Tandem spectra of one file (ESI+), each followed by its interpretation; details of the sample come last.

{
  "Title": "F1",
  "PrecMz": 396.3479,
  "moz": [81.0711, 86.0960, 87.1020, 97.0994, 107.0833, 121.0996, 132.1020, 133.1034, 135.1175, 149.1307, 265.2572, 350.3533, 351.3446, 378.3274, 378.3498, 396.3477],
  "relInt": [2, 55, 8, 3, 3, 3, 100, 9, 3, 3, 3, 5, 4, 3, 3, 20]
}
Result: A weak lead: FA 18:1 amide of leucine, C24H45NO3, [M+H]+. This scan alone may not settle the call. Confidence 0.54. tR 7.6 min.

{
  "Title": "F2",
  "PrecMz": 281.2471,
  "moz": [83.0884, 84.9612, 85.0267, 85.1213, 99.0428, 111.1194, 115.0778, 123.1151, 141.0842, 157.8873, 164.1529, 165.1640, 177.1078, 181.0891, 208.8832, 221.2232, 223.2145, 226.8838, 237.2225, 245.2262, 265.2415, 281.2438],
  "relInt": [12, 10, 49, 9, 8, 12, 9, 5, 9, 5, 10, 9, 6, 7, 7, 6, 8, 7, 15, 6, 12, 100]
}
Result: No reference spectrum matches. No formula scored well. Losses from the precursor: 2 H2O to 245.2262. Low-mass fragments fit 165.1640 C12H21+. tR 7.7 min.

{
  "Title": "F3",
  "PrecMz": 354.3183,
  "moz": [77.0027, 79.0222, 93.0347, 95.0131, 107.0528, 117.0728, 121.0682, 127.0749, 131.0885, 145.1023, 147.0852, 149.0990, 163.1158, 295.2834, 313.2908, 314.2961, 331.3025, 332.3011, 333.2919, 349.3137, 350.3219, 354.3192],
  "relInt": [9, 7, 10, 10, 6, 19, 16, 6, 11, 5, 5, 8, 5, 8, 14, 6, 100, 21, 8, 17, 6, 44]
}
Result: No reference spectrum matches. No formula scored well. Low-mass fragments fit 127.0749 C7H11O2+, 95.0131 C5H3O2+. tR 7.7 min.

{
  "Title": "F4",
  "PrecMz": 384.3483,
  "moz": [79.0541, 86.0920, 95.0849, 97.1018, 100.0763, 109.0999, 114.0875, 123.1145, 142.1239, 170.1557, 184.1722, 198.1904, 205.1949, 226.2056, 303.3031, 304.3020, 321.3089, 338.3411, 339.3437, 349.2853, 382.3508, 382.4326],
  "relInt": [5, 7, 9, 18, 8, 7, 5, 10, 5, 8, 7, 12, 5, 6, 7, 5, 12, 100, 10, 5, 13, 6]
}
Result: Best ion formula, uncertain: C23H46NO3+. Confidence 0.57. tR 7.7 min.

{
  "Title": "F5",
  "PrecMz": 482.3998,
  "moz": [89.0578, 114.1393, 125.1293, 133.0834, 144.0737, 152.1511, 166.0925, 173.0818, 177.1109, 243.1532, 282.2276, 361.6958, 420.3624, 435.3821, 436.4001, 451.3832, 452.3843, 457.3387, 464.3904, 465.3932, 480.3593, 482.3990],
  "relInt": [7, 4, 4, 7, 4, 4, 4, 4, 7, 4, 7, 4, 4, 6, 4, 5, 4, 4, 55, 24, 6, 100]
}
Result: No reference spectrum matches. No formula scored well. Low-mass fragments fit 173.0818 C9H9N4+. tR 7.7 min.

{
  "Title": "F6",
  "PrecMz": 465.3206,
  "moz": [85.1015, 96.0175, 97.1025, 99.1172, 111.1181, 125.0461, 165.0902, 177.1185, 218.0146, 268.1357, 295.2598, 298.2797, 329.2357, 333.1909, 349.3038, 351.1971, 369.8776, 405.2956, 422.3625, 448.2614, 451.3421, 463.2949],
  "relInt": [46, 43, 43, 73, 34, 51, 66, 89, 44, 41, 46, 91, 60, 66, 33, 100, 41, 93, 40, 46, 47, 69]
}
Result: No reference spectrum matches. No formula scored well. Low-mass fragments fit 99.1172 C7H15+, 85.1015 C6H13+. tR 7.7 min.

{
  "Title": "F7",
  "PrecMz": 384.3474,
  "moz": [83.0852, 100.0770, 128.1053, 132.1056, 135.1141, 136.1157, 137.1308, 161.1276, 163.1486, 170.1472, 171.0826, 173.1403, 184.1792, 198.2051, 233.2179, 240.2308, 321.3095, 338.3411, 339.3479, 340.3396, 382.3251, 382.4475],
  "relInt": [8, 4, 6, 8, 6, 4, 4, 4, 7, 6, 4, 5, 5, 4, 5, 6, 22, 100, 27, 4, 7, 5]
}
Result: Ion C23H46NO3+, likely [M+H]+ of C23H45NO3; structure open. Confidence 0.81. tR 7.7 min.
Ranked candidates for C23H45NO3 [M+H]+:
5-(octadecylamino)-5-oxopentanoic acid, CCCCCCCCCCCCCCCCCCNC(=O)CCCC(=O)O 0.10
other 0.90

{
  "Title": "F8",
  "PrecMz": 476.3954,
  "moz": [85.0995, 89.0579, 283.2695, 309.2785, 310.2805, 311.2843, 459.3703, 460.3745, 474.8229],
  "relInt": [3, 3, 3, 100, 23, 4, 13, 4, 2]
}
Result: Best ion formula, uncertain: C26H54NO6+. This scan alone may not settle the call. Much of the strong signal is not assigned to this ion. tR 7.7 min.

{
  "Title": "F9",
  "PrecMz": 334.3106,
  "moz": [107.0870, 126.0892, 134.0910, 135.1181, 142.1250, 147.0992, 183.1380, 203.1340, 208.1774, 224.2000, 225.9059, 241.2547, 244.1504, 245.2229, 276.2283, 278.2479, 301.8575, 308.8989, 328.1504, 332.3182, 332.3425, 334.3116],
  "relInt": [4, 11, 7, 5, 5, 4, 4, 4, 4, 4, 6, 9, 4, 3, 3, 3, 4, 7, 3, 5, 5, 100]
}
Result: Composition C22H40NO+; not identified further. This scan alone may not settle the call. tR 7.8 min.

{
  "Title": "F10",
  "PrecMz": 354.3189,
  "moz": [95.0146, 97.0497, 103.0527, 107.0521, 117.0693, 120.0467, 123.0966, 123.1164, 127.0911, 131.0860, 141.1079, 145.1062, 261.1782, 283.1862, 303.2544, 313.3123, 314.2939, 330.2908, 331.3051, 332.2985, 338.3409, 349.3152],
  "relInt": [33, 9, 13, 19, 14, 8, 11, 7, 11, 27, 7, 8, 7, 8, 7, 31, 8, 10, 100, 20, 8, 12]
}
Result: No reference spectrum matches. No formula scored well. Low-mass fragments fit 131.0860 C10H11+, 123.1164 C9H15+, 117.0693 C9H9+. tR 7.8 min.

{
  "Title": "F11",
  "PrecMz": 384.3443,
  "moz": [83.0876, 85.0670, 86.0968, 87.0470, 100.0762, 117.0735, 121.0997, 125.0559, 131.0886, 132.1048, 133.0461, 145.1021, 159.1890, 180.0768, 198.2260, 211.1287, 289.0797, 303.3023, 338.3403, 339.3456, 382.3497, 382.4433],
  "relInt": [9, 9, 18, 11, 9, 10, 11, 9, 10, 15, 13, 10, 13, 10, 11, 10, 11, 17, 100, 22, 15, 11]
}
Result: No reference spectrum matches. No formula scored well. Low-mass fragments fit 100.0762 C5H10NO+, 86.0968 C5H12N+. tR 7.8 min.

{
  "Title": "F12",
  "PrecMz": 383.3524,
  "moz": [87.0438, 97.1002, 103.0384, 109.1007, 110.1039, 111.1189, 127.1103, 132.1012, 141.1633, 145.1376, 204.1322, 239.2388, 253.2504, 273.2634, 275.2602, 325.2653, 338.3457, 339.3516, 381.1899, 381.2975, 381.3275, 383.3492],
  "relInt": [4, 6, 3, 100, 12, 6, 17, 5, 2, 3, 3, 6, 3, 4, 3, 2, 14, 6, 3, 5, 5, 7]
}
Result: Composition C24H47O3+; not identified further. This scan alone may not settle the call. Confidence 0.97. tR 7.8 min.

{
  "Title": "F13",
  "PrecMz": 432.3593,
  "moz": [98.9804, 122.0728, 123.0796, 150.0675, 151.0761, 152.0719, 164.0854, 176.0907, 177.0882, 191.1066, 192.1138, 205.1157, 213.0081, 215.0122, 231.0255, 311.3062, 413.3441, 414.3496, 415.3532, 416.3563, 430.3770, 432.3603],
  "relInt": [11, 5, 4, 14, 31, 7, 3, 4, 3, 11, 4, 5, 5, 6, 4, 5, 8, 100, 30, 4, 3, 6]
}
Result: Best ion formula, uncertain: C26H46N3O2+. This scan alone may not settle the call. tR 7.8 min.

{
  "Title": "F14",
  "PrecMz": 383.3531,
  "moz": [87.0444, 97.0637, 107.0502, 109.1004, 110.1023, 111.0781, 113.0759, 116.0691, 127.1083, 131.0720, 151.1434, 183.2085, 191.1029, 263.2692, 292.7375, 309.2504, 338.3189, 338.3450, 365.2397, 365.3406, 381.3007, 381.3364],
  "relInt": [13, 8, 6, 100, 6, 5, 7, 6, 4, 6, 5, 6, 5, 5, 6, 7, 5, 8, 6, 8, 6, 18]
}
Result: Best ion formula, uncertain: C24H47O3+. Confidence 0.53. tR 7.8 min.

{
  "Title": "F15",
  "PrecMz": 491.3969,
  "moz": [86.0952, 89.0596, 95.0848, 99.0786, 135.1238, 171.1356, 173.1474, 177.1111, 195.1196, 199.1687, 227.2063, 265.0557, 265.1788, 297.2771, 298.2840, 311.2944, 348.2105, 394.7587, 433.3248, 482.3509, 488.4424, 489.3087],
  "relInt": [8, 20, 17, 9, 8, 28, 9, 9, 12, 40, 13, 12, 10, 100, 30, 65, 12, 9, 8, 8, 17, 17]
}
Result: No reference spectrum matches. No formula scored well. Low-mass fragments fit 89.0596 C4H9O2+. tR 7.9 min.

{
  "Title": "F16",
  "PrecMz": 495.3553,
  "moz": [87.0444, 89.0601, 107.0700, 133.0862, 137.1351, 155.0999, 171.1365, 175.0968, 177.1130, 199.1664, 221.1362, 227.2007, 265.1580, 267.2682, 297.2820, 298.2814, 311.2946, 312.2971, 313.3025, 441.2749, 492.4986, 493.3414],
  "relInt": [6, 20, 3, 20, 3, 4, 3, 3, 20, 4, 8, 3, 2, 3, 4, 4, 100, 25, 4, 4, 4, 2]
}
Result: Best ion formula, uncertain: C24H52N2O6P+. This scan alone may not settle the call. Confidence 0.81. tR 7.9 min.

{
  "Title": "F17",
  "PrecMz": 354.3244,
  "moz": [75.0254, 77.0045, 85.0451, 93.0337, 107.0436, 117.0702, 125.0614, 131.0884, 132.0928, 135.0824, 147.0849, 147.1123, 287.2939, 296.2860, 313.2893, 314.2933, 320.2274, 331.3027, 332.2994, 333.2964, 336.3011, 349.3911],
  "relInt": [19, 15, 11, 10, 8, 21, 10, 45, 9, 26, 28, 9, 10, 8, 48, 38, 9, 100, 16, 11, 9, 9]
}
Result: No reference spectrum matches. No formula scored well. Low-mass fragments fit 147.1123 C6H15N2O2+, 117.0702 C9H9+, 93.0337 C6H5O+. tR 7.9 min.

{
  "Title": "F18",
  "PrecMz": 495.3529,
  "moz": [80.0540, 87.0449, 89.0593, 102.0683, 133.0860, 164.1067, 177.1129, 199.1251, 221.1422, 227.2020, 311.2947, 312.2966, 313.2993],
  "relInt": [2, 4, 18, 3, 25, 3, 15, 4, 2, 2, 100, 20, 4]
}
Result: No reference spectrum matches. No formula scored well. Low-mass fragments fit 133.0860 C6H13O3+, 89.0593 C4H9O2+. tR 7.9 min.

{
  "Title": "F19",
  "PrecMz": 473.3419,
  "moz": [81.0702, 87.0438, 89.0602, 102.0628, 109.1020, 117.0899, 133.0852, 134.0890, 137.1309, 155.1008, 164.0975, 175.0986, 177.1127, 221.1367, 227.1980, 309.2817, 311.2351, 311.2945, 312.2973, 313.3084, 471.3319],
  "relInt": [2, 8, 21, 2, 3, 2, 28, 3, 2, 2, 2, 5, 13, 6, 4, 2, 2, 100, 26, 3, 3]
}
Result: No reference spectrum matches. No formula scored well. Low-mass fragments fit 89.0602 C4H9O2+, 87.0438 C4H7O2+. tR 7.9 min.

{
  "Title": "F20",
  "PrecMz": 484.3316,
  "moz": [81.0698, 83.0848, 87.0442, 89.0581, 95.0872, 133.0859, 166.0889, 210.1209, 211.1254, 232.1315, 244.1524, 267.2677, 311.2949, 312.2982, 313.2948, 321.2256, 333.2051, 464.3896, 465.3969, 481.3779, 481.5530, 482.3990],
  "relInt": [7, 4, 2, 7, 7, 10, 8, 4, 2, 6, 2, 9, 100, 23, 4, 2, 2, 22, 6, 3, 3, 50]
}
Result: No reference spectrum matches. No formula scored well. Low-mass fragments fit 133.0859 C6H13O3+, 81.0698 C6H9+. tR 7.9 min.

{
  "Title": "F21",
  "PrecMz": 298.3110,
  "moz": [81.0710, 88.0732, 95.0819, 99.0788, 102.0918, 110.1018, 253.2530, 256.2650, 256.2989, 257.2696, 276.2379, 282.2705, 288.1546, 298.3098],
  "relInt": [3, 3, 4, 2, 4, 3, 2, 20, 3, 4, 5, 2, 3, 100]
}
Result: Ion C19H40NO+, likely [M+H]+ of C19H39NO; structure open. tR 7.9 min.

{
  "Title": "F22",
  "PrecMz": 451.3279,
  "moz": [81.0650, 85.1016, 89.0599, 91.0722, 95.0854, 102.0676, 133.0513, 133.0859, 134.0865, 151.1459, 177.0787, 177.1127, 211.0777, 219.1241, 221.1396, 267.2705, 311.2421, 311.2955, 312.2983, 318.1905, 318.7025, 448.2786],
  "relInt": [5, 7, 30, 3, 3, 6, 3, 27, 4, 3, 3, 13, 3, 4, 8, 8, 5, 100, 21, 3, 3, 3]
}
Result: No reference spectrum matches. Candidate ion formulas, none certain: C23H47O8+, score 0.19. Low-mass fragments fit 133.0859 C6H13O3+, 89.0599 C4H9O2+, 85.1016 C6H13+. tR 8.0 min.

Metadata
Sample origin: Homo sapiens
MS platform: maXis impact HD
Preparation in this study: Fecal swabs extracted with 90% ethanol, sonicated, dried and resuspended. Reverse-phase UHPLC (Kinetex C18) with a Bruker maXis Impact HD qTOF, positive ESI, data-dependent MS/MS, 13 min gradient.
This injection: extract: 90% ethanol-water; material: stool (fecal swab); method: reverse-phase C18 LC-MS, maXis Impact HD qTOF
Study: American Gut Phase 1 - Metabolomics
Repository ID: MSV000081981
